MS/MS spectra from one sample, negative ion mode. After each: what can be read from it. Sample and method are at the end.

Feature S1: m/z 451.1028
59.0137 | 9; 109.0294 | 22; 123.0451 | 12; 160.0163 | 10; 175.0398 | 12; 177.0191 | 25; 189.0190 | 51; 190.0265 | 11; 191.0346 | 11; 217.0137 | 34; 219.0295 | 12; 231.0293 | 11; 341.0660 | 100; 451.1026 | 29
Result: Fragment formulas: 341.0660 C18H13O7-, 177.0191 C9H5O4-, 109.0294 C6H5O2-. Likely formula C24H20O9 ([M-H]-, ion C24H19O9-). Estimated probability 0.99. CE 27.5.
Candidates for C24H20O9 [M-H]-, with the chance of each: Cinchonain-Ib, O=C1CC(c2ccc(O)c(O)c2)c2c(cc(O)c3c2OC(c2ccc(O)c(O)c2)C(O)C3)O1 (0.30); cinchonain Id, O=C1CC(c2ccc(O)c(O)c2)c2c(O)cc3c(c2O1)CC(O)C(c1ccc(O)c(O)c1)O3 (0.21); O=C1CC(c2ccc(O)c(O)c2)c2c(cc3c(c2O)CC(O)C(c2ccc(O)c(O)c2)O3)O1 (0.05); something else (0.44)

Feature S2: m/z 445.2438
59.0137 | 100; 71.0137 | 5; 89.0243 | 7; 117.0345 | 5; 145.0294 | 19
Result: Peaks explained: 145.0294 C9H5O2-, 117.0345 C8H5O-, 89.0243 C3H5O3-, 59.0137 C2H3O2-. Ion formula probably C22H37O9-. Estimated probability 0.57. CE 27.5.

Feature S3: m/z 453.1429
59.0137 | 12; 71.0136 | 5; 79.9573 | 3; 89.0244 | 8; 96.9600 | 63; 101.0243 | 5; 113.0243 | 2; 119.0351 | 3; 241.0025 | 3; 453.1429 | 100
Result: Main product ions: 96.9600 HO4S-, 59.0137 C2H3O2-. Ion formula probably C18H29O11S-. Estimated probability 0.51. CE 27.5.

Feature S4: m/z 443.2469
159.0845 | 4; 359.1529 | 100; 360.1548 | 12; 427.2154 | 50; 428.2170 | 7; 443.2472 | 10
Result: Ranked ion formulas (unconfirmed): C23H39O6S-, score 0.38. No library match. CE 27.5.

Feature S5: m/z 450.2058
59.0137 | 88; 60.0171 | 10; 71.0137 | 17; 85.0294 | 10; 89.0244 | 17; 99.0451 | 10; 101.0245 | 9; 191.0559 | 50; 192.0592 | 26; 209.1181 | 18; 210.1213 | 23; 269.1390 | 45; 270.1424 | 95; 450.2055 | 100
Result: Losses from the precursor: C6H12O6 to 270.1424. Fragments with one fitting formula: 89.0244 C3H5O3-, 71.0137 C3H3O2-, 59.0137 C2H3O2-. Possible markers: 89.0244 (lactate). Formula: undetermined. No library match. CE 27.5.

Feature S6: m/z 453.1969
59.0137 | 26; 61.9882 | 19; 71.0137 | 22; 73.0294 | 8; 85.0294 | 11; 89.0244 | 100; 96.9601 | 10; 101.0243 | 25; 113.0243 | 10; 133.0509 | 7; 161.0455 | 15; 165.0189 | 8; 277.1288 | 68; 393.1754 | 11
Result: Losses from the precursor: C2H4O2 to 393.1754. Fragments with one fitting formula: 101.0243 C4H5O3-, 89.0244 C3H5O3-, 59.0137 C2H3O2-. Possible markers: 89.0244 (lactate). Formula: undetermined. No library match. CE 27.5.

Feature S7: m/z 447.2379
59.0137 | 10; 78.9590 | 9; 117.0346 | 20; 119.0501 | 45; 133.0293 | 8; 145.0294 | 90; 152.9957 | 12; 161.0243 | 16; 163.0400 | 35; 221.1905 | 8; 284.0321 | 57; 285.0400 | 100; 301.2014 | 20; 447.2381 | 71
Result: Fragment formulas: 163.0400 C9H7O3-, 145.0294 C9H5O2-, 119.0501 C8H7O-. Likely formula C25H36O7 ([M-H]-, ion C25H35O7-). Estimated probability 0.93. CE 27.5.

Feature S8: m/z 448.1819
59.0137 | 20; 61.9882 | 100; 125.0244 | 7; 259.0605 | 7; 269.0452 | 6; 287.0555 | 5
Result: Fragments with one fitting formula: 59.0137 C2H3O2-. Ranked ion formulas (unconfirmed): C23H30NO6S-, score 0.11. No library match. CE 27.5.

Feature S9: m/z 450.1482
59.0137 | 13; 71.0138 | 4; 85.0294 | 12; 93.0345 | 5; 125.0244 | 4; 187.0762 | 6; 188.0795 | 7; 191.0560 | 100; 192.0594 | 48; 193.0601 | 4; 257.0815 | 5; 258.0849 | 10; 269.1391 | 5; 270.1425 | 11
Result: Fragments with one fitting formula: 85.0294 C4H5O2-, 59.0137 C2H3O2-. Formula: undetermined. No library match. CE 27.5.

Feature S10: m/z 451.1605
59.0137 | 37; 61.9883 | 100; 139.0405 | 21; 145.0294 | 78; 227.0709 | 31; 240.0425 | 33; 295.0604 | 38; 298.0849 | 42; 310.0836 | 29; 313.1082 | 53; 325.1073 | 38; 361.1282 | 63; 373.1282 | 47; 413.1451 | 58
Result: Fragments: 413.1451 C19H25O10-, 373.1282 C20H21O7-, 313.1082 C18H17O5-, 145.0294 C9H5O2-. Composition C22H27O10-; not identified further. Estimated probability 0.94. CE 27.5.

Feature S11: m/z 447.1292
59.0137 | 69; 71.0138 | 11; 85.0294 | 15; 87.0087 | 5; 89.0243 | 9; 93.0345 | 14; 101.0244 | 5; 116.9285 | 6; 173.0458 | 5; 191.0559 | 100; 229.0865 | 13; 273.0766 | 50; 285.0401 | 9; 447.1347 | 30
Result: Assigned ions: 273.0766 C15H13O5-, 191.0559 C7H11O6-, 85.0294 C4H5O2-, 59.0137 C2H3O2-. Tentatively O=C(OC1CC(O)(C(=O)O)CC(O)C1O)c1c(O)cc(O)cc1CCc1ccc(O)cc1 (C22H24O10, [M-H]-). Estimated probability 0.51. CE 27.5.
Candidates for C22H24O10 [M-H]-, with the chance of each: O=C(OC1CC(O)(C(=O)O)CC(O)C1O)c1c(O)cc(O)cc1CCc1ccc(O)cc1 (0.51); something else (0.49)

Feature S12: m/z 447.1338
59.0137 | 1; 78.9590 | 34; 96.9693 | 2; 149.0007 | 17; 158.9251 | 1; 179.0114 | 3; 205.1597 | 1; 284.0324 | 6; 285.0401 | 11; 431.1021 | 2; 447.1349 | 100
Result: Peaks explained: 431.1021 C18H25O8P2-, 179.0114 C5H8O5P-, 149.0007 C4H6O4P-, 78.9590 O3P-. Ion formula probably C19H29O8P2-. Estimated probability 0.57. CE 27.5.
Candidates for C19H30O8P2 [M-H]-, with the chance of each: CC(C)(C)c1ccc(OP2(=O)OCC3(COP(=O)(O)OC3)CO2)c(C(C)(C)C)c1 (0.47); something else (0.53)

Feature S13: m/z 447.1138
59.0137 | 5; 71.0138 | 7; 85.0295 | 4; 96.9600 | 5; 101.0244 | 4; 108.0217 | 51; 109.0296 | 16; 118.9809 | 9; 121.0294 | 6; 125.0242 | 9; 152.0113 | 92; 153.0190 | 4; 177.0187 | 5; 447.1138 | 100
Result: Assigned ions: 125.0242 C6H5O3-, 109.0296 C6H5O2-. [M-H]- of C18H24O13; a weak lead is O=C(O)c1cc(OC2OC(CO)C(O)C(O)C2OC2OCC(O)(CO)C2O)ccc1O or something close to it. Estimated probability 0.62. CE 27.5.
Candidates for C18H24O13 [M-H]-, with the chance of each: O=C(O)c1cc(OC2OC(CO)C(O)C(O)C2OC2OCC(O)(CO)C2O)ccc1O (0.62); something else (0.38)

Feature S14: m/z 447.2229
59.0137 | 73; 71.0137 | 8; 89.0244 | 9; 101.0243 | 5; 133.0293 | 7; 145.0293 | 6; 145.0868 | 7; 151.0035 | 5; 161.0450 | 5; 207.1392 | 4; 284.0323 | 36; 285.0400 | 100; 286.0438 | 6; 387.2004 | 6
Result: Assigned ions: 145.0868 C7H13O3-, 89.0244 C3H5O3-, 71.0137 C3H3O2-, 59.0137 C2H3O2-. Composition C21H35O10-; not identified further. Some main peaks are unassigned, so the spectrum may be mixed. CE 27.5.

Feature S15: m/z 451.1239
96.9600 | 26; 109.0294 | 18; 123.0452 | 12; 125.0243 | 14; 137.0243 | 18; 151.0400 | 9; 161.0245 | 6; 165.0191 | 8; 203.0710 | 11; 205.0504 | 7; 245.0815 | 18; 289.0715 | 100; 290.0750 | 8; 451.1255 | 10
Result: Losses from the precursor: C6H10O5 to 289.0715. Assigned ions: 289.0715 C15H13O6-, 109.0294 C6H5O2-. [M-H]- of C21H24O11; a weak lead is Catechin 7-O-glucopyranoside, OCC1OC(Oc2cc(O)c3c(c2)OC(c2ccc(O)c(O)c2)C(O)C3)C(O)C(O)C1O or something close to it. Estimated probability 0.52. CE 27.5.
Candidates for C21H24O11 [M-H]-, with the chance of each: Catechin 7-O-glucopyranoside, OCC1OC(Oc2cc(O)c3c(c2)OC(c2ccc(O)c(O)c2)C(O)C3)C(O)C(O)C1O (0.38); Catechin-5-O-glucoside, OCC1OC(Oc2cc(O)cc3c2CC(O)C(c2ccc(O)c(O)c2)O3)C(O)C(O)C1O (0.14); something else (0.48)

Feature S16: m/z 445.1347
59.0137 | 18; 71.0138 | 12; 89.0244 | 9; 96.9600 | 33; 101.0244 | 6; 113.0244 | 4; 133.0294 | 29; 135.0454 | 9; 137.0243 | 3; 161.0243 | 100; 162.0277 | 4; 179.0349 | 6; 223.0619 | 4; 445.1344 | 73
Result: Main product ions: 161.0243 C9H5O3-, 133.0294 C8H5O2-, 71.0138 C3H3O2-, 59.0137 C2H3O2-. [M-H]- of C19H26O12; a weak lead is O=C(C=Cc1ccc(O)c(O)c1)OCC1OC(OCC(O)C(O)CO)C(O)C(O)C1O or something close to it. Estimated probability 0.51. CE 27.5.
Candidates for C19H26O12 [M-H]-, with the chance of each: O=C(C=Cc1ccc(O)c(O)c1)OCC1OC(OCC(O)C(O)CO)C(O)C(O)C1O (0.14); O=C(C=Cc1ccc(O)c(O)c1)OC1C(O)C(CO)OC(OCC(O)C(O)CO)C1O (in silico) (0.03); O=C(C=Cc1ccc(O)c(O)c1)OCC(O)C(O)COC1OC(CO)C(O)C(O)C1O (in silico) (0.03); something else (0.80)

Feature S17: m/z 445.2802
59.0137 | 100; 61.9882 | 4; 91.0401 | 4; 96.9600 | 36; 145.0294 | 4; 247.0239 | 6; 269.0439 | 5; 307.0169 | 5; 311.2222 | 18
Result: Main product ions: 311.2222 C18H31O4-, 59.0137 C2H3O2-. Ion formula probably C23H41O8-. Estimated probability 0.73. CE 27.5.

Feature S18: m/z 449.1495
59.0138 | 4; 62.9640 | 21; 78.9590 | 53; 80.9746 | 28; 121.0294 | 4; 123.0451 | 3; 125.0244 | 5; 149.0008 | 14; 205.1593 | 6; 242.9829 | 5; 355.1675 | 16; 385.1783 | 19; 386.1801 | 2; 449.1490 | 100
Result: Fragment formulas: 355.1675 C18H28O5P-, 205.1593 C14H21O-, 149.0008 C4H6O4P-, 125.0244 C6H5O3-, 80.9746 H2O3P-, 78.9590 O3P-. Likely formula C19H32O8P2 ([M-H]-, ion C19H31O8P2-). Estimated probability 0.71. CE 27.5.

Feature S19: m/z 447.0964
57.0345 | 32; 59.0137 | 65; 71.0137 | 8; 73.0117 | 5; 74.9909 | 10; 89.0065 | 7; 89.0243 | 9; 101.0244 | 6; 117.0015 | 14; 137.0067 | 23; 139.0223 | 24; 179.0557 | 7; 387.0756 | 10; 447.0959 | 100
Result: Losses from the precursor: C2H4O2 to 387.0756. Assigned ions: 139.0223 C7H7OS-, 137.0067 C7H5OS-, 59.0137 C2H3O2-, 57.0345 C3H5O-. Ion formula probably C18H23O11S-. Estimated probability 0.79. CE 27.5.

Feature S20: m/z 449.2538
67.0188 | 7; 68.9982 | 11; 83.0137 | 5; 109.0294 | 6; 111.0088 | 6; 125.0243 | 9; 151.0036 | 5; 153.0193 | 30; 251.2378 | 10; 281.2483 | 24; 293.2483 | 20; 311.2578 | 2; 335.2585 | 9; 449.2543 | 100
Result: Main product ions: 293.2483 C19H33O2-, 281.2483 C18H33O2-, 251.2378 C17H31O-, 153.0193 C7H5O4-, 125.0243 C6H5O3-, 68.9982 C3HO2-. Ion formula probably C25H37O7-. Estimated probability 0.82. CE 27.5.

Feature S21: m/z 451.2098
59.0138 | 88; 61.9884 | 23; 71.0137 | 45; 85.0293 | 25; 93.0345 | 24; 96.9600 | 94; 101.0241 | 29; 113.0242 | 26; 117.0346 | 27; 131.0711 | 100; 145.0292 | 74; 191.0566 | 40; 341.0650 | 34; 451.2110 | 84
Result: Fragments with one fitting formula: 101.0241 C4H5O3-, 71.0137 C3H3O2-, 59.0138 C2H3O2-. Formula: undetermined. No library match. CE 27.5.

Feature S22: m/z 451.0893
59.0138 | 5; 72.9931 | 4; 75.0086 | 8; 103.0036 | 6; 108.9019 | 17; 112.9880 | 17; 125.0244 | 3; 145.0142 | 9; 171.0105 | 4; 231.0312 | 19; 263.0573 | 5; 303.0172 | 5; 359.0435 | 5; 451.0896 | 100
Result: Fragments with one fitting formula: 103.0036 C3H3O4-, 75.0086 C2H3O3-, 59.0138 C2H3O2-. Formula: undetermined. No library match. CE 27.5.

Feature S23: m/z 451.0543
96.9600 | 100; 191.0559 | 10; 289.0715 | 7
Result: Peaks explained: 289.0715 C15H13O6-, 191.0559 C7H11O6-, 96.9600 HO4S-. Ion formula probably C16H19O13S-. Estimated probability 0.70. CE 27.5.
Candidates for C16H20O13S [M-H]-, with the chance of each: O=C(CC(OS(=O)(=O)O)c1ccc(O)c(O)c1)OC1CC(O)(C(=O)O)CC(O)C1O (in silico) (0.11); something else (0.89)

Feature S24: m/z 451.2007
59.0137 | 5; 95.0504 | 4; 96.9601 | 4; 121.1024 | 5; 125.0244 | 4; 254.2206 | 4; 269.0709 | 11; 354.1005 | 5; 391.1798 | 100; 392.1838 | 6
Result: Losses from the precursor: C2H4O2 to 391.1798. Fragments with one fitting formula: 121.1024 C9H13-. Formula: undetermined. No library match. CE 27.5.

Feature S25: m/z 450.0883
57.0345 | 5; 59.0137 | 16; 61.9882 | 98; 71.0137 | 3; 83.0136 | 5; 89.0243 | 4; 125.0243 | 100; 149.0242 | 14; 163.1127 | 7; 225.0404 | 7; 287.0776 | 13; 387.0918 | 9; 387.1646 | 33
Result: Fragments with one fitting formula: 59.0137 C2H3O2-, 57.0345 C3H5O-. Formula: undetermined. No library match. CE 27.5.

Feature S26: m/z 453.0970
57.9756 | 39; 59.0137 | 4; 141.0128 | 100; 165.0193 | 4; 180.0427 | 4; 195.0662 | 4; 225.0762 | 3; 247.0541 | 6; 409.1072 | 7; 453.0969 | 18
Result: Ranked ion formulas (unconfirmed): C19H21N2O9S-, score 0.83. Top candidate: [M-H]- of C19H22N2O9S. Under C19H21N2O9S-: fragments: 141.0128 C5H5N2OS-, 57.9756 CNS-. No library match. CE 27.5.

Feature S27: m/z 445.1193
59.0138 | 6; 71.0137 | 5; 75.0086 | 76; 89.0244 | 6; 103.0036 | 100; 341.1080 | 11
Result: Ranked ion formulas (unconfirmed): C15H25O15-, score 0.52; C28H17N2O4-, score 0.40. Under C15H25O15-: assigned ions: 341.1080 C12H21O11-, 103.0036 C3H3O4-, 75.0086 C2H3O3-, 59.0138 C2H3O2-. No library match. CE 27.5.

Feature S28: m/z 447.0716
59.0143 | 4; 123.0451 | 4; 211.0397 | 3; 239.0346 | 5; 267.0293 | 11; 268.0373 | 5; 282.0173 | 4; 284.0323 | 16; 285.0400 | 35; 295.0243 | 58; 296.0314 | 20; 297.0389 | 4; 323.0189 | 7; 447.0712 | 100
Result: Assigned ions: 285.0400 C15H9O6-, 211.0397 C13H7O3-, 59.0143 C2H3O2-. [M-H]- of C24H16O9, probably Mururin A, O=c1cc2oc3cc4c(c5oc(O)cc(c2cc1O)c35)CC(O)C(c1ccc(O)c(O)c1)O4. Estimated probability 0.73. CE 27.5.
Candidates for C24H16O9 [M-H]-, with the chance of each: Mururin A, O=c1cc2oc3cc4c(c5oc(O)cc(c2cc1O)c35)CC(O)C(c1ccc(O)c(O)c1)O4 (0.73); something else (0.27)

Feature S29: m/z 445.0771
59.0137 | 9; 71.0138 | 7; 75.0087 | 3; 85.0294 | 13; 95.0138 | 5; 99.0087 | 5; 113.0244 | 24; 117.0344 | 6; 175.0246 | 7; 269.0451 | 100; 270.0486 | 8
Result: Losses from the precursor: C6H8O6 to 269.0451. Peaks explained: 269.0451 C15H9O5-, 175.0246 C6H7O6-, 113.0244 C5H5O3-, 85.0294 C4H5O2-, 71.0138 C3H3O2-, 59.0137 C2H3O2-. Likely apigenin-7-O-glucuronide, O=C(O)C1OC(Oc2cc(O)c3c(=O)cc(-c4ccc(O)cc4)oc3c2)C(O)C(O)C1O or a close isomer (C21H18O11, [M-H]-). Estimated probability 0.82. CE 27.5.
Candidates for C21H18O11 [M-H]-, with the chance of each: 5,7,2'-Trihydroxyflavone 7-glucuronide, O=C(O)C1OC(Oc2cc(O)c3c(=O)cc(-c4ccccc4O)oc3c2)C(O)C(O)C1O (0.20); apigenin-7-O-glucuronide, O=C(O)C1OC(Oc2cc(O)c3c(=O)cc(-c4ccc(O)cc4)oc3c2)C(O)C(O)C1O (0.13); O=C(O)C1OC(Oc2cc(O)c3c(=O)c(-c4ccc(O)cc4)coc3c2)C(O)C(O)C1O (0.03); something else (0.64)

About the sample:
Source given for the study: Salix chienii
MS platform: Q Exactive
Study: Reference metabolome of Salix chienii, several tissues, redundant spectra removed
